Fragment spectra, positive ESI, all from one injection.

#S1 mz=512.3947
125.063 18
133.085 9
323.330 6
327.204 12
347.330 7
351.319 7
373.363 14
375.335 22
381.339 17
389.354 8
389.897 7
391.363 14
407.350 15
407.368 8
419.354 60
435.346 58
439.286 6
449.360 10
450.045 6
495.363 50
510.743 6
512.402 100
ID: Unassigned. RT 4.9 min.

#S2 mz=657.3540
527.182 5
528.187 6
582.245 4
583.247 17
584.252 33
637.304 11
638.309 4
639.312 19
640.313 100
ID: Tentative formulas, best first: C37H54O8P+, score 0.12. RT 2.7 min.

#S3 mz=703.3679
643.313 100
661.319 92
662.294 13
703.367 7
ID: Tentative formulas, best first: C38H55O12+, score 0.15. RT 2.7 min.

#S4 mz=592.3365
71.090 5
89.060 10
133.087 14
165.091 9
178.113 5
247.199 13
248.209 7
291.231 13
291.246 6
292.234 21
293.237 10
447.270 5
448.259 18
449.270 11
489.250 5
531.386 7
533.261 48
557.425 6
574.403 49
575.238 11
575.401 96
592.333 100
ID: Ion formula probably C30H52NNaO7P+. This ion alone may not settle the call. RT 1.5 min.

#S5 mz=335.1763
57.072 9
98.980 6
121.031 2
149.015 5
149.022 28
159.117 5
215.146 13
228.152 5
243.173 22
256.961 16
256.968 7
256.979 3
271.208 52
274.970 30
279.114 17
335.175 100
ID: Mass differences fit C4H8 to 279.114. By mass alone: 159.117 C12H15+. RT 4.7 min.

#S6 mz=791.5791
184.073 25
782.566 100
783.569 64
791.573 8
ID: Ion formula probably C46H81NO7P+. What was isolated is the M+1 isotope of that ion. RT 6.2 min.

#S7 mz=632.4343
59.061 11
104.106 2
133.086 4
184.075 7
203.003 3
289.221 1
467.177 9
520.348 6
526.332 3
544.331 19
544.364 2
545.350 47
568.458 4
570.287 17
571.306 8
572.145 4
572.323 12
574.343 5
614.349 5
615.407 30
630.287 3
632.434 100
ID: Mass differences fit NH3 to 615.407. By mass alone: 59.061 C2H7N2+. RT 1.3 min.

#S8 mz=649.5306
184.074 65 C5H15NO4P+
235.150 5 C18H19+
354.147 6
417.153 2
535.138 10
562.402 10
587.278 13
649.526 100 C35H74N2O6P+ precursor
ID: Probably SM 30:0;O2, C35H73N2O6P, as [M+H]+. This scan alone may not settle the call. RT 4.7 min.

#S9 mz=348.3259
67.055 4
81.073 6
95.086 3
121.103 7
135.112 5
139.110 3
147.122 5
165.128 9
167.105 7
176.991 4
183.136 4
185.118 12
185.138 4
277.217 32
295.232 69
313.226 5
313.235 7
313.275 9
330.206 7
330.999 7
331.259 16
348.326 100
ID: Ion formula probably C23H42NO+. The call may need more than this one scan. RT 3.6 min.

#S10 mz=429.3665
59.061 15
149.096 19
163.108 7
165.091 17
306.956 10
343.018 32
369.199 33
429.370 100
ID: The ion is C24H49N2O4+. This ion alone may not settle the call. RT 4.3 min.

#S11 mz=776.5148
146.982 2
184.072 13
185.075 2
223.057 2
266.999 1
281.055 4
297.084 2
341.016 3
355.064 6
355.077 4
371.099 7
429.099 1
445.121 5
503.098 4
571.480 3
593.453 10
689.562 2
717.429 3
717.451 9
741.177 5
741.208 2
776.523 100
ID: Ion formula probably C42H76NNaO8P+. RT 5.4 min.

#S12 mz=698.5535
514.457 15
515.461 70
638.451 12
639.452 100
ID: Ion formula probably C40H76NO8+. This ion alone may not settle the call. RT 5.1 min.

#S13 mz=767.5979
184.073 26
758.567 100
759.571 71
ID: Ion formula probably C42H85N2NaO6P+. This ion alone may not settle the call. Some main peaks are unassigned, so the spectrum may be mixed. RT 6.3 min.

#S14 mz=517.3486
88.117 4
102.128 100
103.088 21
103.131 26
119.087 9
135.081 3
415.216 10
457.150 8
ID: By mass alone: 103.088 C4H11N2O+, 102.128 C6H16N+. RT 0.8 min.

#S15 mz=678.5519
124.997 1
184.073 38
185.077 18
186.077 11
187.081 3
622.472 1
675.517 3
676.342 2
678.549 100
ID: Tentative formulas, best first: C36H77N3O6P+, score 0.09. RT 5.1 min.

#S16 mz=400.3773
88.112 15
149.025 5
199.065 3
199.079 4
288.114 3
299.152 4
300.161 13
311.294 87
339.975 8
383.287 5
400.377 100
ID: Tentative formulas, best first: C24H50NO3+, score 0.56. The first would be C24H49NO3 as [M+H]+. If C24H50NO3+: main product ions: 311.294 C20H39O2+, 88.112 C5H14N+. RT 2.8 min.

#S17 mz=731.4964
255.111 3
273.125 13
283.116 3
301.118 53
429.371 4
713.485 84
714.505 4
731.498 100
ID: Tentative formulas, best first: C45H67N2O6+, score 0.28. Mass differences fit H2O to 713.485. RT 4.6 min.

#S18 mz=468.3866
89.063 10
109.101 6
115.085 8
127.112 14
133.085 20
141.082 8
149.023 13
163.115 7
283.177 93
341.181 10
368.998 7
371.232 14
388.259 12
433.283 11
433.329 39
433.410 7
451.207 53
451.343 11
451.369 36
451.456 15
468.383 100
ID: By mass alone: 115.085 C5H11N2O+, 109.101 C8H13+. RT 5.5 min.

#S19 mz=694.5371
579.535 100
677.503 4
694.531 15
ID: The ion is C37H77NO8P+. RT 4.6 min.

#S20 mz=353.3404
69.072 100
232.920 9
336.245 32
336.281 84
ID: The ion is C23H45O2+. This scan alone may not settle the call. RT 5.2 min.

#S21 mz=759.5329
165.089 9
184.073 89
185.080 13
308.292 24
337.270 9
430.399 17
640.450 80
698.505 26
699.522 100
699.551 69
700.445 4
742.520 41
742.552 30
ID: Ion formula probably C41H77NO9P+. RT 5.2 min.

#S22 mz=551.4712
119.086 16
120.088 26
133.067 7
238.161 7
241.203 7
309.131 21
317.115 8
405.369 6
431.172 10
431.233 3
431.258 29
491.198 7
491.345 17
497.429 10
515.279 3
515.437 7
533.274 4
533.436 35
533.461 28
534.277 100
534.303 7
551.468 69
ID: Mass differences fit H2O to 533.461. By mass alone: 119.086 C9H11+. RT 3.0 min.

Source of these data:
Source: Homo sapiens
Study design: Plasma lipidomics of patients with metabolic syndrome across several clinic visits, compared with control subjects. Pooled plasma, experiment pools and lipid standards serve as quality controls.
Time: visit 3
Clinical group: metabolic syndrome
Material: plasma
Project: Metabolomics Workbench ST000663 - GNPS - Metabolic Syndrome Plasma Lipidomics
Tags: Metabolomics Workbench, ST000663, MS analysis
MassIVE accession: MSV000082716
